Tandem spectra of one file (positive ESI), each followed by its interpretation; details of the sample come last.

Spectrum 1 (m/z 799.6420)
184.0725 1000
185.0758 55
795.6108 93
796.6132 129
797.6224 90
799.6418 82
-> Tentatively the lipid PC O-38:3 (C46H88NO7P, [M+H]+). What was isolated is the M+1 isotope of that ion. Confidence 0.50. Retention time: 8.7 min.

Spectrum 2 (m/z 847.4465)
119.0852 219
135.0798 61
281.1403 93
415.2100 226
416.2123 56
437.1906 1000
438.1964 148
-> By mass alone: 135.0798 C9H11O+, 119.0852 C9H11+. Retention time: 6.0 min.

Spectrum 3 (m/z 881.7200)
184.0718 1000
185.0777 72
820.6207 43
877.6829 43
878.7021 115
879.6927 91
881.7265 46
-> Tentatively the lipid PC O-44:4 (C52H98NO7P, [M+H]+). What was isolated is the M+1 isotope of that ion. Confidence 0.55. Retention time: 9.9 min.

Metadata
Sample origin: Homo sapiens
Acquired on: maXis
Clinical group: cystic fibrosis
Extract: ethyl acetate and methanol
Method: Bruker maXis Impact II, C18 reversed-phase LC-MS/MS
Material: sputum
Title: Longitudinal CF Sputum Samples
